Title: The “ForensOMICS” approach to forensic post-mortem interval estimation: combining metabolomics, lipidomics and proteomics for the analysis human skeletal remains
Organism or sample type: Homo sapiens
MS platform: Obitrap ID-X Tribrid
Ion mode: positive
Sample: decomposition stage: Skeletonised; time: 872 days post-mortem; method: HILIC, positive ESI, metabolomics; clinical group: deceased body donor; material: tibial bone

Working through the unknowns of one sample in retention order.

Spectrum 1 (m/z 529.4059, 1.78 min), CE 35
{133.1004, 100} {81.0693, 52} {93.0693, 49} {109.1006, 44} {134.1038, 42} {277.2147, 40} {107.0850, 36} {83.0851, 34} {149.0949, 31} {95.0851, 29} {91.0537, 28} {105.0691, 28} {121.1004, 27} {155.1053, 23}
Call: Formula candidates: C34H57O2S+ 0.23.

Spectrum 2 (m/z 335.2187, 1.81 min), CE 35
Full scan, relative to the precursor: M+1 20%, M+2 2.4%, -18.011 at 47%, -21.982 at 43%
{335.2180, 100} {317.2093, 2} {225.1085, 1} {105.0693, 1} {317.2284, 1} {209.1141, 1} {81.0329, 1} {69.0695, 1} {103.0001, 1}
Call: Likely formula C18H32O4 ([M+Na]+, ion C18H32NaO4+). Another ion of the same compound would help confirm this.
Peak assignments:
  335.2180 precursor
  225.1085 C10H18NaO4+
  209.1141 C10H18NaO3+
  105.0693 C8H9+
  103.0001 CH4NaO4+
  81.0329 C5H5O+
  69.0695 C5H9+

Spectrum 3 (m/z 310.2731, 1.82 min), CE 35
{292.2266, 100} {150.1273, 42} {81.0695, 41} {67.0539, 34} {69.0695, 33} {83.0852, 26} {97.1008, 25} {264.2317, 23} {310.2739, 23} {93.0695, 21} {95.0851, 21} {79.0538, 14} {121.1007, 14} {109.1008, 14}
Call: Tentative composition C19H36NO2+. The spectrum may be mixed.
Peak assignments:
  310.2739 precursor
  264.2317 C17H30NO+
  150.1273 C10H16N+
  121.1007 C9H13+
  109.1008 C8H13+
  97.1008 C7H13+
  95.0851 C7H11+
  93.0695 C7H9+
  83.0852 C6H11+
  81.0695 C6H9+
  79.0538 C6H7+
  69.0695 C5H9+
  67.0539 C5H7+

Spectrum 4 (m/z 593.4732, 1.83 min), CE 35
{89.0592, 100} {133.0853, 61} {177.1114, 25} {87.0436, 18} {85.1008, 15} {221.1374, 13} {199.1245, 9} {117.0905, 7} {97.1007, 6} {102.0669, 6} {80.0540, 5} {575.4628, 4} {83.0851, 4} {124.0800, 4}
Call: Likely formula C36H64O6 ([M+H]+, ion C36H65O6+). A better scan would help confirm this. The spectrum may be mixed.
Peak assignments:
  575.4628 C36H63O5+
  117.0905 C6H13O2+
  97.1007 C7H13+
  87.0436 C4H7O2+
  85.1008 C6H13+
  83.0851 C6H11+

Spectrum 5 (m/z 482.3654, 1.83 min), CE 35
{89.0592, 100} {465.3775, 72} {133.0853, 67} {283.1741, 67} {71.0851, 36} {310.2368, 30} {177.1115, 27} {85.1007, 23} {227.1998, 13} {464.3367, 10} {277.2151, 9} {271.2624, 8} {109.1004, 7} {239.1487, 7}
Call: Tentative composition C24H52NO8+.
Peak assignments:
  283.1741 C12H27O7+
  271.2624 C17H35O2+
  239.1487 C10H23O6+
  227.1998 C14H27O2+
  177.1115 C8H17O4+
  133.0853 C6H13O3+
  109.1004 C8H13+
  89.0592 C4H9O2+
  85.1007 C6H13+
  71.0851 C5H11+

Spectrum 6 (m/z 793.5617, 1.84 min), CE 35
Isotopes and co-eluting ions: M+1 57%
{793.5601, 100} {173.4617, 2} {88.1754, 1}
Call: Tentative composition C40H82NaO13+. Another ion of the same compound would help confirm this.

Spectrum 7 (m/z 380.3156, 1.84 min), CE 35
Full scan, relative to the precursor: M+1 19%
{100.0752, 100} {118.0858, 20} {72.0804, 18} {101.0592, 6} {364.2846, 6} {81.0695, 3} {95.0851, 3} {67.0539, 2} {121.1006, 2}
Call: Tentatively the lipid FA 18:2 amide of valine (C23H41NO3, [M+H]+).
Peak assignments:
  118.0858 C5H12NO2+
  101.0592 C5H9O2+
  100.0752 C5H10NO+
  72.0804 C4H10N+

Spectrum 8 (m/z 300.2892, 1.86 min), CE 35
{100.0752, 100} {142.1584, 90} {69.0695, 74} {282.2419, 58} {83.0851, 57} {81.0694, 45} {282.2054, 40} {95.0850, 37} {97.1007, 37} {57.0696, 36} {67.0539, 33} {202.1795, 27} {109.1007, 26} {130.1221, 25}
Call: Likely formula C18H37NO2 ([M+H]+, ion C18H38NO2+). The spectrum may be mixed.
Peak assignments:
  202.1795 C11H24NO2+
  142.1584 C9H20N+
  130.1221 C7H16NO+
  109.1007 C8H13+
  100.0752 C5H10NO+
  97.1007 C7H13+
  95.0850 C7H11+
  83.0851 C6H11+
  81.0694 C6H9+
  69.0695 C5H9+
  67.0539 C5H7+
  57.0696 C4H9+

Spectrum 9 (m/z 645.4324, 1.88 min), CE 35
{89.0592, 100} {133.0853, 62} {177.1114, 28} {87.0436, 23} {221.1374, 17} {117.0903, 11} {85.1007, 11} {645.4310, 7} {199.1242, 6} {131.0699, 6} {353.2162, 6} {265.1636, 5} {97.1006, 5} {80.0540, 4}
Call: Formula candidates: C36H62NaO8+ 0.21. The spectrum may be mixed.

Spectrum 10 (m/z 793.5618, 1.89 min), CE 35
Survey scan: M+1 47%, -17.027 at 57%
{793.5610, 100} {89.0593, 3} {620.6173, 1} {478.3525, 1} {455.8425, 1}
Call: Composition C40H82NaO13+; not identified further. Another ion of the same compound would help confirm this.

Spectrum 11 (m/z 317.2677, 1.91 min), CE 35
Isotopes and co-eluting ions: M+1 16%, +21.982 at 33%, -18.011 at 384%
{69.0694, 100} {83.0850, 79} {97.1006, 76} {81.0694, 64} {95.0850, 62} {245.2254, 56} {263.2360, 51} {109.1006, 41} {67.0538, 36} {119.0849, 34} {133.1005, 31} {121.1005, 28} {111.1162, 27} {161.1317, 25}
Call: Likely 9,10-Dihydroxystearic acid, CCCCCCCCC(O)C(O)CCCCCCCC(=O)O or a close isomer (C18H36O4, [M+H]+). Class: Fatty Acyls.
Peak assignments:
  263.2360 C18H31O+
  245.2254 C18H29+
  161.1317 C12H17+
  133.1005 C10H13+
  121.1005 C9H13+
  119.0849 C9H11+
  111.1162 C8H15+
  109.1006 C8H13+
  97.1006 C7H13+
  95.0850 C7H11+
  83.0850 C6H11+
  81.0694 C6H9+
  69.0694 C5H9+
  67.0538 C5H7+

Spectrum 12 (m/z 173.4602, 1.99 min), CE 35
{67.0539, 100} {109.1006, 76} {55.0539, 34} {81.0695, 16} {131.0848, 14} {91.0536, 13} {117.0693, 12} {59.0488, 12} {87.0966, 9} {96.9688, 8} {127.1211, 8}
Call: Not annotated.

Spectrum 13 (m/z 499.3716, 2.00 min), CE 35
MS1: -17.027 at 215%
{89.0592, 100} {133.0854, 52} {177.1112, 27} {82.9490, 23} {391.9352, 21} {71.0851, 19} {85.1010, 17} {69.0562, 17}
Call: No confident match or formula.

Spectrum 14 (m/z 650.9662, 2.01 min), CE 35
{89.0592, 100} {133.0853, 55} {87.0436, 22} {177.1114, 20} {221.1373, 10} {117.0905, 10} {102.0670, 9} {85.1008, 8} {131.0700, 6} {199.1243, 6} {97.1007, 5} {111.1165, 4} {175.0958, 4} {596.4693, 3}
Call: No confident match or formula.

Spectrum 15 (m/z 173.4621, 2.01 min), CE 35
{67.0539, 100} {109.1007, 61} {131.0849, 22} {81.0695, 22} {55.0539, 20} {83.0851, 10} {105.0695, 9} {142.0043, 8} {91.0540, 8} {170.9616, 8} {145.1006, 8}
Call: Unassigned. The spectrum may be mixed.

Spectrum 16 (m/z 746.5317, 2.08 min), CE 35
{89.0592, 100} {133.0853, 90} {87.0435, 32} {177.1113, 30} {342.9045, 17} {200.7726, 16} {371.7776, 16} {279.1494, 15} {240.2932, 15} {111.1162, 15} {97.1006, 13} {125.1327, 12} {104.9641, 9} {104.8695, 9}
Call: Formula candidates: C40H77NO9P+ 0.43.

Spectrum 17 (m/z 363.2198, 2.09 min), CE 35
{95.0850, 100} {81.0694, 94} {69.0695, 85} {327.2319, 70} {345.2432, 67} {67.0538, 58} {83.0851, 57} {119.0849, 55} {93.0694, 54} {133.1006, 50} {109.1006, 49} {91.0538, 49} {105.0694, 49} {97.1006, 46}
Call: Tentative composition C18H35O5S+. A better scan would help confirm this.
Structure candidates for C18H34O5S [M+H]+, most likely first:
  11% CCCCCCCCCCCCOC(=O)CCS(=O)CCC(=O)O (in silico)
  89% other
Peak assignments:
  133.1006 C10H13+
  119.0849 C9H11+
  109.1006 C8H13+
  105.0694 C8H9+
  97.1006 C7H13+
  95.0850 C7H11+
  93.0694 C7H9+
  91.0538 C7H7+
  83.0851 C6H11+
  81.0694 C6H9+
  69.0695 C5H9+
  67.0538 C5H7+

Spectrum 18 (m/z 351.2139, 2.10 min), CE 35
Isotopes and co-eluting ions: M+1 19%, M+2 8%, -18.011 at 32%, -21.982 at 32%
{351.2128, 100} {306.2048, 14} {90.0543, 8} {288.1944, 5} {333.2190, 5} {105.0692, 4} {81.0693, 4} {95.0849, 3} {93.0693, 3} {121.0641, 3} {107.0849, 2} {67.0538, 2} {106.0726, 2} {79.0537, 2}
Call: Unassigned.

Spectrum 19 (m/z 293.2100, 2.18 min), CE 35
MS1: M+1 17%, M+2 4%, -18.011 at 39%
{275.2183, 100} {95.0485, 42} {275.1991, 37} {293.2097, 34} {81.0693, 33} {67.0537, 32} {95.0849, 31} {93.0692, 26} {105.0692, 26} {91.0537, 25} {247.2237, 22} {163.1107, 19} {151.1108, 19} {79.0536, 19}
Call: Losses from the precursor: H2O to 275.1991.

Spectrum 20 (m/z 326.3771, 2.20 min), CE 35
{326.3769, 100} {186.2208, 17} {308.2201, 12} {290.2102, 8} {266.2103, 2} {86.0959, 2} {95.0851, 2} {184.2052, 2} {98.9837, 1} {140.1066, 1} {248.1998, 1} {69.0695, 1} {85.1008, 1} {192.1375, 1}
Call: [M]+ of C22H48N; a weak lead is Didecyl-dimethylammonium, CCCCCCCCCC[N+](C)(C)CCCCCCCCCC or something close to it. The spectrum may be mixed.

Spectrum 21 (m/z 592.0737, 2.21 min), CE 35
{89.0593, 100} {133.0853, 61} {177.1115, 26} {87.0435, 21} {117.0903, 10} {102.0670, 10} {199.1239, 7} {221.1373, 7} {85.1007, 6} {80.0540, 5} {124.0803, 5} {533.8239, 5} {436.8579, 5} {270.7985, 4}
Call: Formula candidates: C14H27NO22P+ 0.78. If C14H27NO22P+: fragment formulas: 221.1373 C10H21O5+, 177.1115 C8H17O4+, 133.0853 C6H13O3+, 117.0903 C6H13O2+, 89.0593 C4H9O2+, 87.0435 C4H7O2+, 85.1007 C6H13+.

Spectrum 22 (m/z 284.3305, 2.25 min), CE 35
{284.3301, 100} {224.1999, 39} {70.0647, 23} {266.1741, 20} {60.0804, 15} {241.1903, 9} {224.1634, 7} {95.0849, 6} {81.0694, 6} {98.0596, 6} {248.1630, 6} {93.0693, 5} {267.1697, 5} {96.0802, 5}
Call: Composition C19H42N+; not identified further. A better scan would help confirm this. The spectrum may be mixed.

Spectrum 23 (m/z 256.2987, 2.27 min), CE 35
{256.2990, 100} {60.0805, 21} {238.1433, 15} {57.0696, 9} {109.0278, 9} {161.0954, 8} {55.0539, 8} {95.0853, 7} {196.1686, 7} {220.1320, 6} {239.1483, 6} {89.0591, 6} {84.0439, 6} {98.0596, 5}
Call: Composition C17H38N+; not identified further.

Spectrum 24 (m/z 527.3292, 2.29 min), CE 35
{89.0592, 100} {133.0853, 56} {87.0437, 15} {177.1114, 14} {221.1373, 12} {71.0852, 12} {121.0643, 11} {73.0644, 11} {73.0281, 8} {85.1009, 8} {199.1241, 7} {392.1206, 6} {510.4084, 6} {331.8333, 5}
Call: Not annotated.

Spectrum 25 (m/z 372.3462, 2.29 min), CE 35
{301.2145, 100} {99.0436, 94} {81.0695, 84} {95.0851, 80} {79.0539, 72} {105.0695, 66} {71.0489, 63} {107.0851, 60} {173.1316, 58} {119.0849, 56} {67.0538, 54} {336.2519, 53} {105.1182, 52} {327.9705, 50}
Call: Tentative composition C22H46NO3+. A better scan would help confirm this.
Peak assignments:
  173.1316 C13H17+
  119.0849 C9H11+
  107.0851 C8H11+
  105.0695 C8H9+
  99.0436 C5H7O2+
  95.0851 C7H11+
  81.0695 C6H9+
  79.0539 C6H7+
  71.0489 C4H7O+
  67.0538 C5H7+

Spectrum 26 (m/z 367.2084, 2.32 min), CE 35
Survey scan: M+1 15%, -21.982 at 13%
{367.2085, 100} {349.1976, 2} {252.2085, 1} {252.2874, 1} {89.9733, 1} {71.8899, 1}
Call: Tentative composition C18H32NaO6+.

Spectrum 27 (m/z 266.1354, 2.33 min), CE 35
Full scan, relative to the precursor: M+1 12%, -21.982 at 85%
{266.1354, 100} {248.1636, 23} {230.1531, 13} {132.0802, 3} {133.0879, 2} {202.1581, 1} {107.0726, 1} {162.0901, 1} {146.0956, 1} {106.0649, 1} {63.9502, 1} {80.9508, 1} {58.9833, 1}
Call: Composition C12H21NNaO4+; not identified further. Another ion of the same compound would help confirm this.

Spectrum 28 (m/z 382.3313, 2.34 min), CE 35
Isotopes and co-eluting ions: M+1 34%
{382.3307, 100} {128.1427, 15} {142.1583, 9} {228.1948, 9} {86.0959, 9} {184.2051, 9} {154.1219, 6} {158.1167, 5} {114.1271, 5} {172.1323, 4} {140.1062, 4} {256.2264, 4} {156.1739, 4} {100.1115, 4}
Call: Tentative composition C23H44NO3+. A better scan would help confirm this.
Peak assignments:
  382.3307 precursor
  256.2264 C15H30NO2+
  228.1948 C13H26NO2+
  184.2051 C12H26N+
  172.1323 C9H18NO2+
  158.1167 C8H16NO2+
  156.1739 C10H22N+
  154.1219 C9H16NO+
  142.1583 C9H20N+
  140.1062 C8H14NO+
  128.1427 C8H18N+
  114.1271 C7H16N+
  100.1115 C6H14N+
  86.0959 C5H12N+

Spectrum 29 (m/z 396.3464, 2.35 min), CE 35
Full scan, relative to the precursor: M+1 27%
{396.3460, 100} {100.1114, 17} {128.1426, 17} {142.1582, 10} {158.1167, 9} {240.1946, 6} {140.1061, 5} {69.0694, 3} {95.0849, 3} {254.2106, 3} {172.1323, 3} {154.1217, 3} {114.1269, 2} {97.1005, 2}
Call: Likely formula C24H45NO3 ([M+H]+, ion C24H46NO3+). A better scan would help confirm this.
Structure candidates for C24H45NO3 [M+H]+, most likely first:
  19% 4-[(hexadecanoylamino)methyl]cyclohexane-1-carboxylic acid, CCCCCCCCCCCCCCCC(=O)NCC1CCC(C(=O)O)CC1
  81% other
Peak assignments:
  396.3460 precursor
  254.2106 C15H28NO2+
  240.1946 C14H26NO2+
  172.1323 C9H18NO2+
  158.1167 C8H16NO2+
  154.1217 C9H16NO+
  142.1582 C9H20N+
  140.1061 C8H14NO+
  128.1426 C8H18N+
  114.1269 C7H16N+
  100.1114 C6H14N+
  97.1005 C7H13+
  95.0849 C7H11+
  69.0694 C5H9+
